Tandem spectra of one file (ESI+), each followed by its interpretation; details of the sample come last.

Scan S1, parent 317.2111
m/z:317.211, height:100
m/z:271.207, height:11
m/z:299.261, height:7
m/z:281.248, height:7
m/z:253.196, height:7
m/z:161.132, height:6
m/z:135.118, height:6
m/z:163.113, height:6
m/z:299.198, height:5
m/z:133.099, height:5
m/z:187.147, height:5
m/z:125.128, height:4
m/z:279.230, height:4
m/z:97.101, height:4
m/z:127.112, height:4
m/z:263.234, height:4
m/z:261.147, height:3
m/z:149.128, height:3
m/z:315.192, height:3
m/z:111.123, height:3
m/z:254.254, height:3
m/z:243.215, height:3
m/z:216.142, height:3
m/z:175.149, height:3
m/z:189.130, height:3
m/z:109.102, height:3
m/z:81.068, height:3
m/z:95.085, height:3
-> Ion C20H29O3+, likely [M+H]+ of C20H28O3; structure open. Retention time: 319 s.

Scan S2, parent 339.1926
m/z:339.195, height:100, ann:precursor
m/z:321.184, height:88, ann:C20H26NaO2+
m/z:337.234, height:21
m/z:337.276, height:14
m/z:142.097, height:12
m/z:166.168, height:10
m/z:163.074, height:10, ann:C8H12NaO2+
m/z:308.698, height:9
m/z:321.224, height:9
m/z:322.170, height:9
m/z:310.177, height:9
m/z:77.014, height:8
m/z:167.034, height:8
m/z:153.072, height:8
m/z:337.196, height:8
m/z:281.129, height:7
m/z:213.061, height:7
m/z:249.125, height:7, ann:C16H18NaO+
m/z:210.971, height:7
m/z:302.168, height:6
m/z:305.173, height:6
m/z:305.671, height:6
m/z:217.120, height:6, ann:C12H18NaO2+
m/z:224.102, height:6
m/z:221.036, height:6
m/z:303.223, height:6
m/z:319.218, height:6
m/z:321.148, height:6
-> Ion C20H28NaO3+, likely [M+Na]+ of C20H28O3; structure open. A better scan would help confirm this. Retention time: 321 s.
Structure candidates for C20H28O3 [M+Na]+, most likely first: CC(C)(O)c1ccc2c(c1)CCC1C(C)(C(=O)O)CCCC21C, p=0.21; CC(C)c1ccc2c(c1)C(O)CC1C(C)(C(=O)O)CCCC21C, p=0.06; not listed, p=0.73

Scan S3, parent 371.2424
m/z:371.242, height:100, ann:precursor
m/z:171.102, height:20, ann:C9H15O3+
m/z:97.101, height:10, ann:C7H13+
m/z:127.112, height:10, ann:C8H15O+
m/z:227.126, height:7
m/z:125.097, height:6, ann:C8H13O+
m/z:189.114, height:6
m/z:83.087, height:5
m/z:268.264, height:4
m/z:369.228, height:4
m/z:253.208, height:3
m/z:153.089, height:3
m/z:191.115, height:2
m/z:325.195, height:2
m/z:143.110, height:2
m/z:195.143, height:2
m/z:123.077, height:2
m/z:247.927, height:2
m/z:230.065, height:2
m/z:360.009, height:2
m/z:319.119, height:2
m/z:340.699, height:2
m/z:339.999, height:2
m/z:339.194, height:2
m/z:142.998, height:2, ann:C5H3O5+
m/z:259.060, height:2
m/z:87.044, height:2, ann:C4H7O2+
m/z:128.079, height:2
-> Best ion formula, uncertain: C20H35O6+. A better scan would help confirm this. Retention time: 321 s.

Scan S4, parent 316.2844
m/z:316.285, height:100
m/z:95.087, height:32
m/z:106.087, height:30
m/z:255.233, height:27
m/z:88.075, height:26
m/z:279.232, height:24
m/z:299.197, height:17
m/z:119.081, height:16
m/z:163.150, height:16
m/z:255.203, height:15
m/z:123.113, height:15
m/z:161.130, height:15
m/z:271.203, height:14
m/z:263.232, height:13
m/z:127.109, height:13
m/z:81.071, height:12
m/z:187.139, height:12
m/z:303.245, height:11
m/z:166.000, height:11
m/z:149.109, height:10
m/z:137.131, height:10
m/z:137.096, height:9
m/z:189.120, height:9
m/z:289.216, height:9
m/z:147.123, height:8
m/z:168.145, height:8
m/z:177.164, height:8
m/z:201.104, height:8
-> Best ion formula, uncertain: C18H38NO3+. Much of the strong signal is not assigned to this ion. Retention time: 323 s.

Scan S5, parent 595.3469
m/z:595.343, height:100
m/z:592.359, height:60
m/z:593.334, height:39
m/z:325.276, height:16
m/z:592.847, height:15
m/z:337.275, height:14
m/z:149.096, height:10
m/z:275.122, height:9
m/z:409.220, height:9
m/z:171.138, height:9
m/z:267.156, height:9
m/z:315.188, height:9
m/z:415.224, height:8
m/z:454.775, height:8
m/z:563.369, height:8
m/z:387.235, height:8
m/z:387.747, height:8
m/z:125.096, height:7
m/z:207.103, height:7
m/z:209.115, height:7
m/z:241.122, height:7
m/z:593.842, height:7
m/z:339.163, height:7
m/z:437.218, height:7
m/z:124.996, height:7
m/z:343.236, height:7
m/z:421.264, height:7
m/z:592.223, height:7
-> Fragments with one fitting formula: 171.138 C10H19O2+, 149.096 C10H13O+, 125.096 C8H13O+. Retention time: 323 s.

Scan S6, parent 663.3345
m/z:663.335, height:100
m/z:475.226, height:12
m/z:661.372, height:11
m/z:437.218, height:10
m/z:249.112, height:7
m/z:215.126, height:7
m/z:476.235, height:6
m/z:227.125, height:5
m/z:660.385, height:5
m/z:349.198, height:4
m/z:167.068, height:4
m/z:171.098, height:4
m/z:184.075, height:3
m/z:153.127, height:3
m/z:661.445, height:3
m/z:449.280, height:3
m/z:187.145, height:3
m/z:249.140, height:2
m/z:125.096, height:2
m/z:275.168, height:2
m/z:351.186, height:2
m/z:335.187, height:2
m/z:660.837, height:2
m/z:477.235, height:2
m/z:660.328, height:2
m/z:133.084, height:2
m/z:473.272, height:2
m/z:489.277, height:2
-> Best ion formula, uncertain: C33H52NaO12+. A better scan would help confirm this. Retention time: 324 s.

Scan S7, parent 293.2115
m/z:293.212, height:100, ann:precursor
m/z:151.112, height:49, ann:C10H15O+
m/z:152.117, height:10
m/z:275.203, height:8
m/z:291.199, height:6
m/z:161.094, height:4
m/z:95.047, height:4
m/z:141.092, height:4
m/z:165.130, height:4
m/z:277.181, height:4, ann:C17H25O3+
m/z:223.134, height:3, ann:C13H19O3+
m/z:247.200, height:3
m/z:149.096, height:3, ann:C10H13O+
m/z:99.082, height:2
m/z:109.101, height:2, ann:C8H13+
m/z:191.145, height:2
m/z:277.212, height:2
m/z:79.053, height:2
m/z:197.121, height:2
m/z:257.193, height:2
m/z:81.033, height:2, ann:C5H5O+
m/z:235.167, height:2
m/z:179.108, height:2
m/z:183.109, height:2
m/z:113.106, height:2
m/z:149.077, height:2
m/z:155.102, height:2
m/z:157.006, height:2
-> Ion C18H29O3+, likely [M+H]+ of C18H28O3; structure open. Retention time: 327 s.
Structure candidates for C18H28O3 [M+H]+, most likely first: 8-[3-oxo-2-[(E)-pent-2-enyl]cyclopenten-1-yl]octanoic acid, CCC=CCC1=C(CCCCCCCC(=O)O)CCC1=O, p=0.05; C=C(C)C1OOC2(OC1C(C)C)C1CC3CC(C1)CC2C3, p=0.04; CC(O)(C1CCCC1)C12CC3CC(CC(C(=O)O)(C3)C1)C2, p=0.03; not listed, p=0.88

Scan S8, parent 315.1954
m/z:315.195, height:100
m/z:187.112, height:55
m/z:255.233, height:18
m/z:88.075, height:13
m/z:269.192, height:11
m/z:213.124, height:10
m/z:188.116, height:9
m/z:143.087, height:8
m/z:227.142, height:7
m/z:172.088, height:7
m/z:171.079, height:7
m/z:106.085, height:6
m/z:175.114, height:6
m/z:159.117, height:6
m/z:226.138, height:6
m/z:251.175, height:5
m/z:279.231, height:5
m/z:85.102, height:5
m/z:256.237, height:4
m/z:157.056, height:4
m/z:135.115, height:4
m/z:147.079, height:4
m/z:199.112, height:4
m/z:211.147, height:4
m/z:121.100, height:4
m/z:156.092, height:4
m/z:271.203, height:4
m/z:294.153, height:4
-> Tentatively CC(C)c1ccc2c(c1)C(=O)CC1C(C)(C(=O)O)CCCC21C or a related isomer (C20H26O3, [M+H]+). Retention time: 330 s.

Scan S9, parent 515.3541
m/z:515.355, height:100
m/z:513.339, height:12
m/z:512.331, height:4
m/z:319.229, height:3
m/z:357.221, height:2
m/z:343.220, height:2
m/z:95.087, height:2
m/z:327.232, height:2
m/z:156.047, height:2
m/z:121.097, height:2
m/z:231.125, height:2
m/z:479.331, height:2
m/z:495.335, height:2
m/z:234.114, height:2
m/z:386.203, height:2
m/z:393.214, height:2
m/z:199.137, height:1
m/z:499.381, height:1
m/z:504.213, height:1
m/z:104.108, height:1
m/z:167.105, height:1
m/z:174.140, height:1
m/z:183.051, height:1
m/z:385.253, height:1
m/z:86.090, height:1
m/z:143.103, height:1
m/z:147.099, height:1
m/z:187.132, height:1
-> Fragments with one fitting formula: 121.097 C4H13N2O2+. Retention time: 331 s.

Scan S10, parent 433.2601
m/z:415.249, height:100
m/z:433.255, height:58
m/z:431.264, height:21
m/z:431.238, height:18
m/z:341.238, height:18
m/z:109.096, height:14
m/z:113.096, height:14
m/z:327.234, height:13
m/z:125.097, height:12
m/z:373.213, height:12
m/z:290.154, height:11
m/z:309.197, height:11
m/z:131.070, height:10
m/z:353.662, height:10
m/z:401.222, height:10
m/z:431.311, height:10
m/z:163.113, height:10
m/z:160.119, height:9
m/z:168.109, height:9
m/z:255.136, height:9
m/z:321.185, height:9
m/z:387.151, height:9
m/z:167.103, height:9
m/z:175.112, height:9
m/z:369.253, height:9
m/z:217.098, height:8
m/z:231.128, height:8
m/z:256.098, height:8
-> Losses from the precursor: H2O to 415.249. Fragments with one fitting formula: 131.070 C6H11O3+. Ranked ion formulas (unconfirmed): C26H33N4O2+ (34% of fragment height). Retention time: 332 s.

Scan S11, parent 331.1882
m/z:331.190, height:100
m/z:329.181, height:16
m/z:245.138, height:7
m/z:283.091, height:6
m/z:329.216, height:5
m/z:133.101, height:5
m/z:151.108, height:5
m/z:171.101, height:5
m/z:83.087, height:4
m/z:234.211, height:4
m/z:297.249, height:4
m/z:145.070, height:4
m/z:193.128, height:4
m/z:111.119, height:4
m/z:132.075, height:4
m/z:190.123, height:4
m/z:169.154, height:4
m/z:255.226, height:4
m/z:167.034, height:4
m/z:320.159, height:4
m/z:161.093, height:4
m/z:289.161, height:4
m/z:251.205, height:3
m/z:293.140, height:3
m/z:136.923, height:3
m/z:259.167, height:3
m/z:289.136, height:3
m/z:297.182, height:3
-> Best ion formula, uncertain: C18H28NaO4+. Retention time: 335 s.

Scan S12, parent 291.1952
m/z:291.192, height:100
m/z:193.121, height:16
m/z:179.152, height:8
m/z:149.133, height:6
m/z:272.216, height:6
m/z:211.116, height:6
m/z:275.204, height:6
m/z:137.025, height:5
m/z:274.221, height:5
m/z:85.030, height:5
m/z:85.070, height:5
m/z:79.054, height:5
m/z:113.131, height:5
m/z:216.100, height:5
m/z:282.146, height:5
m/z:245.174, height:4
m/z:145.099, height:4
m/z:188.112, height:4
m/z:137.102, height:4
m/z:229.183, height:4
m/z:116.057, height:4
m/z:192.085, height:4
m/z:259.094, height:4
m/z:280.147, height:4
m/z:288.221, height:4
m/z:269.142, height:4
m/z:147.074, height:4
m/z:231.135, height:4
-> Fragments with one fitting formula: 149.133 C11H17+, 79.054 C6H7+. Retention time: 336 s.

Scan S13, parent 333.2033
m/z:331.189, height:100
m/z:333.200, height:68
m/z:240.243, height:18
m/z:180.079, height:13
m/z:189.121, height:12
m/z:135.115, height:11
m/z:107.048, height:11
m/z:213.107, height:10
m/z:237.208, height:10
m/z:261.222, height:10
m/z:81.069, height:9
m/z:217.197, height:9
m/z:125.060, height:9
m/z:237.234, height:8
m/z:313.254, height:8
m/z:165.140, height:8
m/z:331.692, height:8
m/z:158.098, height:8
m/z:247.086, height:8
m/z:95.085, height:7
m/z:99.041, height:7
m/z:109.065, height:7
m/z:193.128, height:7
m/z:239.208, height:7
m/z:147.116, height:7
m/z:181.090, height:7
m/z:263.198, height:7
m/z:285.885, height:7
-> Fragments with one fitting formula: 125.060 C7H9O2+, 109.065 C7H9O+. Retention time: 336 s.

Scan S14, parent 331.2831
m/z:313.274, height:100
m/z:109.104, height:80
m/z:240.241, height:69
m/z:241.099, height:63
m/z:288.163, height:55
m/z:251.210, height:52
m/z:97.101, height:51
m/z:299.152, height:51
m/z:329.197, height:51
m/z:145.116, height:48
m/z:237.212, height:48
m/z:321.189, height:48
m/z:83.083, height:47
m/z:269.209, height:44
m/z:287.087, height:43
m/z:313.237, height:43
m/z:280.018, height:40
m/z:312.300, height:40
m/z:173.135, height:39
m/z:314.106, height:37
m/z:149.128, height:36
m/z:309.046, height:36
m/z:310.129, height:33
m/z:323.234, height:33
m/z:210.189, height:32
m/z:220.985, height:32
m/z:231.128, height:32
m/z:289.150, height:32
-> Best ion formula, uncertain: C19H39O4+. A better scan would help confirm this. Retention time: 337 s.

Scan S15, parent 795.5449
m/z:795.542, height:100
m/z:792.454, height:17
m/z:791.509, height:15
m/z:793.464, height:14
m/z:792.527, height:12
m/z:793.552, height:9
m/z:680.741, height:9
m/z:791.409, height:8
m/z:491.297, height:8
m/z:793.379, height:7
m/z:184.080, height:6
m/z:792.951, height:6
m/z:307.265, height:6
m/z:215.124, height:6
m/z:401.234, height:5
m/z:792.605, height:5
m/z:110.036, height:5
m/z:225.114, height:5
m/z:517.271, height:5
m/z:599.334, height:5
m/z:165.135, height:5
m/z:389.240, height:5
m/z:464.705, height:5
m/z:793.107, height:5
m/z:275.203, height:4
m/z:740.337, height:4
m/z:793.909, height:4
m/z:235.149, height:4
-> Best ion formula, uncertain: C39H80NaO14+. Another ion of the same compound would help confirm this. Retention time: 339 s.

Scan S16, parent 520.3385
m/z:184.076, height:100, ann:C12H10NO+
m/z:520.342, height:28, ann:precursor
m/z:518.317, height:18
m/z:517.322, height:17
m/z:517.379, height:14
m/z:517.816, height:11
m/z:185.074, height:10
m/z:83.090, height:10
m/z:303.146, height:9
m/z:285.219, height:7
m/z:343.168, height:7
m/z:515.944, height:7
m/z:281.242, height:7
m/z:189.132, height:7
m/z:392.238, height:7
m/z:419.246, height:7
m/z:477.332, height:7
m/z:200.132, height:6
m/z:510.812, height:6
m/z:518.366, height:6
m/z:123.038, height:6
m/z:146.104, height:6
m/z:187.114, height:6
m/z:291.154, height:6
m/z:350.159, height:6
m/z:129.949, height:6
m/z:437.317, height:6
m/z:239.098, height:6
-> A weak lead: LPC 18:2, C26H50NO7P, [M+H]+. A better scan would help confirm this. Retention time: 341 s.

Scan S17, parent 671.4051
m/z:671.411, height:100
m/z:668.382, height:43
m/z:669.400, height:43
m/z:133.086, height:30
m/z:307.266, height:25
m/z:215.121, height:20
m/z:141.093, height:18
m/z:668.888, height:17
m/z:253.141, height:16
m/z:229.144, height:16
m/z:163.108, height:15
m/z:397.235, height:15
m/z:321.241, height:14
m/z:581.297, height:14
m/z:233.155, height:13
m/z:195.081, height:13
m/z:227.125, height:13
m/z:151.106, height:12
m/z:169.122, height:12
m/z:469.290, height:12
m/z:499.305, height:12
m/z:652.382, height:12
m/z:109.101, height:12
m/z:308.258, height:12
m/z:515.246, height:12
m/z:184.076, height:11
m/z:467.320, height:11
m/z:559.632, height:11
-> Fragments with one fitting formula: 169.122 C10H17O2+, 163.108 C6H15N2O3+, 133.086 C6H13O3+, 109.101 C8H13+. Often a marker: 133.086 (polyethylene glycol unit); isomers are possible. Retention time: 342 s.

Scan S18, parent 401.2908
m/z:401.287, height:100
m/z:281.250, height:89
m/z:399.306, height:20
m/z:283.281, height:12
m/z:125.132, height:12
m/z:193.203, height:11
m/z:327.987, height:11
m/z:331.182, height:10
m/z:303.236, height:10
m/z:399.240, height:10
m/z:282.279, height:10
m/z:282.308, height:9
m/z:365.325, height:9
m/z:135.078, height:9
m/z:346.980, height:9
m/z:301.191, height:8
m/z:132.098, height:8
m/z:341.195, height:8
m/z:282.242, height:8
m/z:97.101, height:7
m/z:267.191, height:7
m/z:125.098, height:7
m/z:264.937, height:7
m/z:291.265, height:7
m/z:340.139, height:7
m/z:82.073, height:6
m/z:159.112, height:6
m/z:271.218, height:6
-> Fragments with one fitting formula: 125.132 C9H17+, 97.101 C7H13+. Retention time: 342 s.

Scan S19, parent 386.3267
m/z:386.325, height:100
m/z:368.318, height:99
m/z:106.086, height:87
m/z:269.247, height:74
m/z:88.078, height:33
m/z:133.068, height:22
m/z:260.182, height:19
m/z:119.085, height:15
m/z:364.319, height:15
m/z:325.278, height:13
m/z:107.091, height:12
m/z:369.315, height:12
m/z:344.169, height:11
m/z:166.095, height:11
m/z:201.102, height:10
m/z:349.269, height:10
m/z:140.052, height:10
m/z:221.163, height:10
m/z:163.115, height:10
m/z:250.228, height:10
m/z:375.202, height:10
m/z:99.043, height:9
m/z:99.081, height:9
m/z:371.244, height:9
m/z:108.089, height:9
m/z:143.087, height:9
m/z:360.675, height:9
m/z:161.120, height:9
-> The ion is C22H44NO4+. Retention time: 343 s.
